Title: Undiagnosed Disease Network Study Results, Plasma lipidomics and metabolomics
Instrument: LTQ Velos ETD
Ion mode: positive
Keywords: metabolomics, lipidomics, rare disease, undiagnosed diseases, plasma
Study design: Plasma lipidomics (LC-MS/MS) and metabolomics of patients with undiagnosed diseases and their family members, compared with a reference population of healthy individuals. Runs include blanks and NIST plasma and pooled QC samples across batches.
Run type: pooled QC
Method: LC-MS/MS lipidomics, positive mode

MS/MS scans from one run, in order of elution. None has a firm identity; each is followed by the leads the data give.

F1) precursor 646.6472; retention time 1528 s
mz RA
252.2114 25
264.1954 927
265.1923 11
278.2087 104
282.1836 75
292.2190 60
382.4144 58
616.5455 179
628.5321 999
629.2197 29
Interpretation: Composition C43H84NO2+; not identified further. A better scan would help confirm this. Much of the strong signal is not assigned to this ion.

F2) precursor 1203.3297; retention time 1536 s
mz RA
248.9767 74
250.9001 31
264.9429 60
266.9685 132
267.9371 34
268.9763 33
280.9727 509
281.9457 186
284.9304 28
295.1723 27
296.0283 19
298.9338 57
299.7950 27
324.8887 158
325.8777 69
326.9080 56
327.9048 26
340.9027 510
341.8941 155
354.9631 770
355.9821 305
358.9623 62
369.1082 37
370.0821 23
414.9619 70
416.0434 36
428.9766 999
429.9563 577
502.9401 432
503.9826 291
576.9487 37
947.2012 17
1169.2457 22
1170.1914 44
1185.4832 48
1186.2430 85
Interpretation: Reads as siloxane background ion. A better scan would help confirm this. Estimated probability 0.93.

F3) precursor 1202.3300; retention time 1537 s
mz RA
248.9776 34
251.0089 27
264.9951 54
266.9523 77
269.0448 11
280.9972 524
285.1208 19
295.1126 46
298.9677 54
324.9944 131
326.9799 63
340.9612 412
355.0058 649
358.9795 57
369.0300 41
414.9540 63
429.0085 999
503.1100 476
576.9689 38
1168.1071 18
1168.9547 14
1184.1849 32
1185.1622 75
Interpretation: Reads as siloxane background ion. A better scan would help confirm this. Estimated probability 0.93.
